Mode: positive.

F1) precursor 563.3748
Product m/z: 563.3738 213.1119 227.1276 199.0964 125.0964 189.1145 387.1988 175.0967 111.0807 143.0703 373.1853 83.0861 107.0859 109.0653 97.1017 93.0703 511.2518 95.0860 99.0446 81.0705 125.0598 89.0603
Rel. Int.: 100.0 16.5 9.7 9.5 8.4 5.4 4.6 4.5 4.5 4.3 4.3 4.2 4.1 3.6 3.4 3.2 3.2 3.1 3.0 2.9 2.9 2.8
assignment: [precursor] [C11H17O4+] [C12H19O4+] [C10H15O4+] [C8H13O+] - - [C8H15O4+] [C7H11O+] [C7H11O3+] - [C6H11+] [C8H11+] [C7H9O+] [C7H13+] [C7H9+] - [C7H11+] [C5H7O2+] [C6H9+] [C7H9O2+] [C4H9O2+]
Which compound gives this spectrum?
[M+Na]+ of C27H56O10; best candidate, uncertain: PPG (9), CC(O)COC(C)COC(C)COC(C)COC(C)COC(C)COC(C)COC(C)COC(C)CO. Class: Organooxygen compounds. This ion alone may not settle the call. Retention time: 253 s.

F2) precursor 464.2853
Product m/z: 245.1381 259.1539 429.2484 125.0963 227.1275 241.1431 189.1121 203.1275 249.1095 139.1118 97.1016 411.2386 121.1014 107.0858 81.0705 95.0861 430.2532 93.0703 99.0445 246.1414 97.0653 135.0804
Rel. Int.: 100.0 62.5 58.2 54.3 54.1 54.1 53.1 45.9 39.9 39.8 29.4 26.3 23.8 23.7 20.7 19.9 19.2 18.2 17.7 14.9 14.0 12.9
assignment: [C12H21O5+] [C13H23O5+] [C22H37O8+ (loss of H2O + NH3)] [C8H13O+] [C12H19O4+] [C13H21O4+] [C9H17O4+] [C10H19O4+] - [C9H15O+] [C7H13+] [C22H35O7+ (loss of 2 H2O + NH3)] [C9H13+] [C8H11+] [C6H9+] [C7H11+] - [C7H9+] [C5H7O2+] - [C6H9O+] [C9H11O+]
What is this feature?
Tentative composition C22H42NO9+. Retention time: 254 s.

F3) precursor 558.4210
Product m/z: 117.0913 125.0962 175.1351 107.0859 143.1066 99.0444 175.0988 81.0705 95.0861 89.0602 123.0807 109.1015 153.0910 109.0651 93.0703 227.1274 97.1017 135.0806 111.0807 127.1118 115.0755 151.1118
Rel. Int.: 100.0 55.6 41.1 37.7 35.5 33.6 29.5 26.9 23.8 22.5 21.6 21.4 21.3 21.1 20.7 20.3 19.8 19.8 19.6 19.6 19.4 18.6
assignment: [C6H13O2+] [C8H13O+] [C12H17N+•] [C8H11+] [C8H15O2+] [C5H7O2+] [C11H13NO+•] [C6H9+] [C7H11+] [C4H9O2+] - [C8H13+] [C9H13O2+] [C7H9O+] [C7H9+] [C12H19O4+] [C7H13+] [C9H11O+] [C7H11O+] [C8H15O+] [C6H11O2+] [C10H15O+]
What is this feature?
Tentative composition C27H60NO10+. Retention time: 256 s.

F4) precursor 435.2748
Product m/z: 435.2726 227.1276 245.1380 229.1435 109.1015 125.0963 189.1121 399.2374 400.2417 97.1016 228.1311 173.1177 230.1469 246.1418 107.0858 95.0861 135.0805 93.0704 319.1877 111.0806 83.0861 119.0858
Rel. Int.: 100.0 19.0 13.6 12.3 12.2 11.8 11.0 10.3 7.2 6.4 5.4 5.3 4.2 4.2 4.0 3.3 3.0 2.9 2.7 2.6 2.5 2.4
assignment: [precursor] [C12H19O4+] [C12H21O5+] [C12H21O4+] [C8H13+] [C8H13O+] [C9H17O4+] - - [C7H13+] - [C9H17O3+] - - [C8H11+] [C7H11+] [C9H11O+] [C7H9+] [C17H28NaO4+] [C7H11O+] [C6H11+] [C9H11+]
What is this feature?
C23H40NaO6+; most likely C23H40O6 as [M+Na]+. No structure assigned. This ion alone may not settle the call. Retention time: 256 s.

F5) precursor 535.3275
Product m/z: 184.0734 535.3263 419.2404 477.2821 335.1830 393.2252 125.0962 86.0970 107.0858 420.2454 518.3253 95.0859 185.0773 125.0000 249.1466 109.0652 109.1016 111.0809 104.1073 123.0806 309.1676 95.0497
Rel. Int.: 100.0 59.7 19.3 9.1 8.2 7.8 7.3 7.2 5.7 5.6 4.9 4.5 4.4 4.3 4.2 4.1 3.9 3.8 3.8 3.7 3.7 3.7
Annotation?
By mass alone: 107.0858 C8H11+, 86.0970 C5H12N+. No formula scored well. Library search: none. Retention time: 257 s.

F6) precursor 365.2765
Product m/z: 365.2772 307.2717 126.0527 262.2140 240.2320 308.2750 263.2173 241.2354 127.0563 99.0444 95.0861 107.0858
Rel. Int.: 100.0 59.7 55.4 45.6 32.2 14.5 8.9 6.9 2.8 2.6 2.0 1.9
assignment: [precursor] [C17H36N2NaO+ (loss of C2H2O2)] [C4H9NNaO2+] [C15H29NNaO+] [C15H30NO+] - - - - [C5H7O2+] - -
What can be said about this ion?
[M+Na]+ of C19H38N2O3; probably Lauramidopropyl betaine, CCCCCCCCCCCC(=O)NCCC[N+](C)(C)CC(=O)[O-] or a near isomer. Retention time: 258 s.
Ranked candidates for C19H38N2O3 [M+Na]+: Lauramidopropyl betaine, CCCCCCCCCCCC(=O)NCCC[N+](C)(C)CC(=O)[O-] 85%; not listed 15%

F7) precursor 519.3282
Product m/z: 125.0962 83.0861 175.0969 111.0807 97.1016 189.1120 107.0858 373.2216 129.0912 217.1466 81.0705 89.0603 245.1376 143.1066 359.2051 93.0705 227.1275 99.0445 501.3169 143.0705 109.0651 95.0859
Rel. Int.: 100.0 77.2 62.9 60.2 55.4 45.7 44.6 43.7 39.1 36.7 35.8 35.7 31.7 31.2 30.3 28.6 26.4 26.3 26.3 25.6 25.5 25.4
assignment: [C8H13O+] [C6H11+] [C8H15O4+] [C7H11O+] [C7H13+] [C9H17O4+] [C8H11+] [C19H33O7+] [C7H13O2+] - [C6H9+] - [C12H21O5+] [C8H15O2+] [C18H31O7+] [C7H9+] [C12H19O4+] [C5H7O2+] - [C7H11O3+] [C7H9O+] [C7H11+]
Which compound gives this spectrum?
Tentative composition C30H47O7+. This scan alone may not settle the call. Retention time: 258 s.

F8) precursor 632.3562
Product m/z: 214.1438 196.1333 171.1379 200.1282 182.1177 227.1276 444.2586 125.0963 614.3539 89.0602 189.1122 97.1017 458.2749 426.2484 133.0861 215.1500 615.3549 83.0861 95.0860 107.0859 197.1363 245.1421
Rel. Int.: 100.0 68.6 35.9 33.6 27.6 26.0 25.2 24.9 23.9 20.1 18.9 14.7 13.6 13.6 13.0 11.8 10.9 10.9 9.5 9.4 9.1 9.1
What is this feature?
By mass alone: 107.0859 C8H11+, 97.1017 C7H13+, 95.0860 C7H11+, 89.0602 C4H9O2+, 83.0861 C6H11+. Often a marker: 89.0602 (polyethylene glycol unit); isomers are possible. No formula scored well. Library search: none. Retention time: 259 s.

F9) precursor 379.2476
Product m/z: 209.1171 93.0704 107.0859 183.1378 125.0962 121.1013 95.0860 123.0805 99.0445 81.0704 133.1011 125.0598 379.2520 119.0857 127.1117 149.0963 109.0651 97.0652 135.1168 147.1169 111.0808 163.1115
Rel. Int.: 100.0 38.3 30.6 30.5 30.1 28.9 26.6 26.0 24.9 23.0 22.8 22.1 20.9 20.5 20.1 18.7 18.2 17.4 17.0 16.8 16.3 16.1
assignment: [C12H17O3+] [C7H9+] [C8H11+] [C11H19O2+] [C8H13O+] [C9H13+] [C7H11+] - [C5H7O2+] [C6H9+] [C10H13+] [C7H9O2+] [precursor] [C9H11+] [C8H15O+] [C10H13O+] [C7H9O+] [C6H9O+] [C10H15+] [C11H15+] [C7H11O+] [C11H15O+]
Which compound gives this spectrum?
C22H35O5+; most likely C22H34O5 as [M+H]+. No structure assigned. Retention time: 259 s.

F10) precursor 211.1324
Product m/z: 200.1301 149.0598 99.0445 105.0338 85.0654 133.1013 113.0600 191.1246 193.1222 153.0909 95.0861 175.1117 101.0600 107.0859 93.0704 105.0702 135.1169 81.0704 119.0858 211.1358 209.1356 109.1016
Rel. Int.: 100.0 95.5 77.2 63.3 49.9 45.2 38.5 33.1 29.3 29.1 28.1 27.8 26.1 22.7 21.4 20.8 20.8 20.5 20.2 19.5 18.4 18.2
assignment: - [C9H9O2+ (loss of C3H10O)] [C5H7O2+] [C7H5O+] [C5H9O+] [C10H13+ (loss of C2H6O3)] [C6H9O2+ (loss of C6H10O)] - [C12H17O2+ (loss of H2O)] [C9H13O2+ (loss of C3H6O)] [C7H11+] [C12H15O+ (loss of 2 H2O)] [C5H9O2+] [C8H11+] [C7H9+] [C8H9+] [C10H15+ (loss of C2H4O3)] [C6H9+] [C9H11+ (loss of C3H8O3)] - - [C8H13+]
Which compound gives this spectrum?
C12H19O3+; most likely C12H18O3 as [M+H]+. No structure assigned. Retention time: 259 s.
Ranked candidates for C12H18O3 [M+H]+: Jasmonic acid, CCC=CCC1C(=O)CCC1CC(=O)O 13%; Graphostromabisabol B, CC1=CCC(=C(C)CCC(=O)O)CC1O 4%; not listed 83%

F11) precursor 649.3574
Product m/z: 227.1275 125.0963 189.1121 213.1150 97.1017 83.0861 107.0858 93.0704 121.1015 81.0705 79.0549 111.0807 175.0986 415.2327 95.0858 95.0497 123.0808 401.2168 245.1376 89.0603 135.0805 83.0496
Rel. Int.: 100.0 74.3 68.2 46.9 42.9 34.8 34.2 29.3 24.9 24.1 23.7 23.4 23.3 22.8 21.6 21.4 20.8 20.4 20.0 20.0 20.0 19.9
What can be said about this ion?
By mass alone: 121.1015 C9H13+, 111.0807 C7H11O+, 107.0858 C8H11+, 97.1017 C7H13+, 95.0858 C7H11+, 95.0497 C6H7O+, 93.0704 C7H9+, 89.0603 C4H9O2+, 83.0861 C6H11+, 83.0496 C5H7O+, 81.0705 C6H9+, 79.0549 C6H7+. Often a marker: 89.0603 (polyethylene glycol unit); isomers are possible. No formula scored well. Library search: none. Retention time: 260 s.

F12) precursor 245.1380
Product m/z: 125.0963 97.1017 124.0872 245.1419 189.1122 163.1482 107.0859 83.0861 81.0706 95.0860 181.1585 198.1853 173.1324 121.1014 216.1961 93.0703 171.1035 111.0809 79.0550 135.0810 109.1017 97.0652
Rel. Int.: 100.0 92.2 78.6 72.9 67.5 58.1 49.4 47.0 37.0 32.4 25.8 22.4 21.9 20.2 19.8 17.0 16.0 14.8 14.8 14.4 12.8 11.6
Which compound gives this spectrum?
Mass differences fit C6H10O5 to 83.0861. By mass alone: 121.1014 C9H13+, 111.0809 C7H11O+, 109.1017 C8H13+, 107.0859 C8H11+, 97.1017 C7H13+, 97.0652 C6H9O+, 95.0860 C7H11+, 93.0703 C7H9+, 83.0861 C6H11+, 81.0706 C6H9+, 79.0550 C6H7+. No formula scored well. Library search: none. Retention time: 260 s.

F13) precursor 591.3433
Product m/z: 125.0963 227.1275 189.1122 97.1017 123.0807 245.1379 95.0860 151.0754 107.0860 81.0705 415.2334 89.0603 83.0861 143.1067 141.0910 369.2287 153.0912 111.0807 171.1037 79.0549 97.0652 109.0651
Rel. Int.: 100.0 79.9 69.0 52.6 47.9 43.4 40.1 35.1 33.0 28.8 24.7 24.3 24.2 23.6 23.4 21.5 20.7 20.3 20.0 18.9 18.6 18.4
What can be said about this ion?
By mass alone: 111.0807 C7H11O+, 109.0651 C7H9O+, 107.0860 C8H11+, 97.1017 C7H13+, 97.0652 C6H9O+, 95.0860 C7H11+, 89.0603 C4H9O2+, 83.0861 C6H11+, 81.0705 C6H9+, 79.0549 C6H7+. Often a marker: 89.0603 (polyethylene glycol unit); isomers are possible. No formula scored well. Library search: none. Retention time: 260 s.

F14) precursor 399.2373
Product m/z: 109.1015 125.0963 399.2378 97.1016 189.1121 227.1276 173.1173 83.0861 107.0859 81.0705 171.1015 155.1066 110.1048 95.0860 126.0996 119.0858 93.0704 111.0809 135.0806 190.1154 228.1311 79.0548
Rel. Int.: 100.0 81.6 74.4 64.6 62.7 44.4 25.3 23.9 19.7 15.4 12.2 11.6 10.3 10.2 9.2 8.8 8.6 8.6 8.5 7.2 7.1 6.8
assignment: [C8H13+] [C8H13O+] [precursor] [C7H13+] [C9H17O4+] [C12H19O4+] [C9H17O3+] [C6H11+] [C8H11+] [C6H9+] [C9H15O3+] [C9H15O2+] - [C7H11+] - [C9H11+] [C7H9+] [C7H11O+] [C9H11O+] - - [C6H7+]
What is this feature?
C21H35O7+; most likely C21H34O7 as [M+H]+. No structure assigned. Retention time: 261 s.

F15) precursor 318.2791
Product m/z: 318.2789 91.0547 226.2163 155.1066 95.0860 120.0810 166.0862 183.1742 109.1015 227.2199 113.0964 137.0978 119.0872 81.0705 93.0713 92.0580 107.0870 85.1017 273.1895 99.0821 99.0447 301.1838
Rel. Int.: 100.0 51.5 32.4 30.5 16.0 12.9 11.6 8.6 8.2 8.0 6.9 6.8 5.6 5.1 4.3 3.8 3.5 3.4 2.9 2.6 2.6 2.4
assignment: [precursor] [C7H7+] [C14H28NO+ (loss of C7H8)] - [C7H11+] [C8H10N+] - [C12H23O+] [C8H13+] - [C7H13O+] - - [C6H9+] - - - [C6H13+] - - - -
Which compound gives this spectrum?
C21H36NO+; most likely C21H36NO as [M]+. No structure assigned. Retention time: 261 s.
Ranked candidates for C21H36NO [M]+: CC(=O)CCCCCCCCCC[N+](C)(C)Cc1ccccc1 (in silico) 10%; not listed 90%

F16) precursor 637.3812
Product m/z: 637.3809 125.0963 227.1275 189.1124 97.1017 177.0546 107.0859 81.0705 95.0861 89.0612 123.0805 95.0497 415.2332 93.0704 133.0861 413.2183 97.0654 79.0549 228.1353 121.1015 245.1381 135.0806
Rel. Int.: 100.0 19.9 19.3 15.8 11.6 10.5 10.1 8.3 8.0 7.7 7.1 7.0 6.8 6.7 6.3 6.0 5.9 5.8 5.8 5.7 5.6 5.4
assignment: [precursor] [C8H13O+] [C12H19O4+] [C9H17O4+] [C7H13+] [C10H9O3+] [C8H11+] [C6H9+] [C7H11+] - - [C6H7O+] - [C7H9+] [C6H13O3+] - [C6H9O+] [C6H7+] - [C9H13+] [C12H21O5+] [C9H11O+]
What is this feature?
C29H58NaO13+; most likely C29H58O13 as [M+Na]+. No structure assigned. This ion alone may not settle the call. Retention time: 262 s.

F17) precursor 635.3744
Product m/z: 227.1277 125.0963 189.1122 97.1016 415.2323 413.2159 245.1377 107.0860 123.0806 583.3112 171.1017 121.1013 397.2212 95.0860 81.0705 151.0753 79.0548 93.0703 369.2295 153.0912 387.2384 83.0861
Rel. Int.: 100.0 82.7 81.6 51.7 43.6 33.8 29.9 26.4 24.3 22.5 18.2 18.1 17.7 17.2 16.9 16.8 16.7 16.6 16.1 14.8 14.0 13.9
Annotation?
By mass alone: 121.1013 C9H13+, 107.0860 C8H11+, 97.1016 C7H13+, 95.0860 C7H11+, 93.0703 C7H9+, 83.0861 C6H11+, 81.0705 C6H9+, 79.0548 C6H7+. No formula scored well. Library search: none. Retention time: 262 s.

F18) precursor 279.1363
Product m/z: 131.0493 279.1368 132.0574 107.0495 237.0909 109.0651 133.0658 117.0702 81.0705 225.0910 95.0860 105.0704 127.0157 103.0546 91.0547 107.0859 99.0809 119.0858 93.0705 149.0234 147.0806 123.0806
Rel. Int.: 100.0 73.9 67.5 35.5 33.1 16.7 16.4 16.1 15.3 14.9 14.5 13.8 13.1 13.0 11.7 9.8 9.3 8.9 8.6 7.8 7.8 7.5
assignment: [C9H7O+] [precursor] [C9H8O+•] [C7H7O+] [C16H13O2+ (loss of C3H6)] [C7H9O+] [C9H9O+] [C9H9+] [C6H9+] [C15H13O2+ (loss of C4H6)] [C7H11+] [C8H9+] - [C8H7+] [C7H7+] [C8H11+] [C6H11O+] [C9H11+] [C7H9+] - [C10H11O+] -
What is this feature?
Tentative composition C19H19O2+. Retention time: 262 s.

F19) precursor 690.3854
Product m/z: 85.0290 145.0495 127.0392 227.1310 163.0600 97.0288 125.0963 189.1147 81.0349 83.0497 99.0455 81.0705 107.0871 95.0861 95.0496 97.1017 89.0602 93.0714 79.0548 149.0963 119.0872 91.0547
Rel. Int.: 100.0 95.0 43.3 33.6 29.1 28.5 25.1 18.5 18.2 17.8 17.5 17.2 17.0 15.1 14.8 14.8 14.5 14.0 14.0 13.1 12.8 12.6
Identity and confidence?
By mass alone: 97.1017 C7H13+, 97.0288 C5H5O2+, 95.0861 C7H11+, 95.0496 C6H7O+, 91.0547 C7H7+, 89.0602 C4H9O2+, 85.0290 C4H5O2+, 83.0497 C5H7O+, 81.0705 C6H9+, 79.0548 C6H7+. No formula scored well. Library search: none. Retention time: 263 s.

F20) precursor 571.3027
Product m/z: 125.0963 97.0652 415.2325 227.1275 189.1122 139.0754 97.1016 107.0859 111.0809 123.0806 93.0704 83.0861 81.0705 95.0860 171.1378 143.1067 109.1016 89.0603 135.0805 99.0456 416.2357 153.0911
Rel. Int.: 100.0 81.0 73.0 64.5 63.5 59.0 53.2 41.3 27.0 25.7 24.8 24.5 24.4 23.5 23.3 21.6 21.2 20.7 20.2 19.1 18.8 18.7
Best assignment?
By mass alone: 111.0809 C7H11O+, 109.1016 C8H13+, 107.0859 C8H11+, 97.1016 C7H13+, 97.0652 C6H9O+, 95.0860 C7H11+, 93.0704 C7H9+, 89.0603 C4H9O2+, 83.0861 C6H11+, 81.0705 C6H9+. Often a marker: 89.0603 (polyethylene glycol unit); isomers are possible. Tentative formulas, best first: C29H48O9P+ (score 0.19, explains 96%). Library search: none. Retention time: 263 s.

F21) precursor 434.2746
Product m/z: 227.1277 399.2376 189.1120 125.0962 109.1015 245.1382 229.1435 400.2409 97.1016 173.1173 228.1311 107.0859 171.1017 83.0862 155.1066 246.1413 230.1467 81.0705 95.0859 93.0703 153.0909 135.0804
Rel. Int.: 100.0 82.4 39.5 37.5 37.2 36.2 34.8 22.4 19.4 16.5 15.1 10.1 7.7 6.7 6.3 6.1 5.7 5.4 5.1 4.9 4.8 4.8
assignment: [C12H19O4+] [C21H35O7+ (loss of H2O + NH3)] [C9H17O4+] [C8H13O+] [C8H13+] [C12H21O5+] [C12H21O4+] - [C7H13+] [C9H17O3+] - [C8H11+] [C9H15O3+] [C6H11+] [C9H15O2+] - - [C6H9+] [C7H11+] [C7H9+] [C9H13O2+] [C9H11O+]
What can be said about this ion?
C21H40NO8+; most likely C21H36O8 as [M+NH4]+. No structure assigned. Retention time: 264 s.

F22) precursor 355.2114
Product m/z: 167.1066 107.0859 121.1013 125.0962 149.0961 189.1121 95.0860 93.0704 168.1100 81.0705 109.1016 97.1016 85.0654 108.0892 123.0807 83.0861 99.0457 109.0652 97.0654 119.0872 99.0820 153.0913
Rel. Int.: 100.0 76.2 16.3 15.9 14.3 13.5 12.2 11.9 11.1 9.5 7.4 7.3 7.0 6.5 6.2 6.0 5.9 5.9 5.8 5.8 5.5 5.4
assignment: [C10H15O2+] [C8H11+] [C9H13+] [C8H13O+] [C10H13O+] [C9H17O4+] [C7H11+] [C7H9+] - [C6H9+] [C8H13+] [C7H13+] [C5H9O+] - - [C6H11+] - [C7H9O+] [C6H9O+] - - [C9H13O2+]
Identity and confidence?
C19H31O6+; most likely C19H30O6 as [M+H]+. No structure assigned. Retention time: 265 s.

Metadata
Listed for the study as a whole: Homo sapiens, environmental samples
Mass spectrometer: Orbitrap (Q-Exactive)
Preparation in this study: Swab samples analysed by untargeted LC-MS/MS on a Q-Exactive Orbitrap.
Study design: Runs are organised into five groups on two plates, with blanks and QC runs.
Sample metadata: material: swab
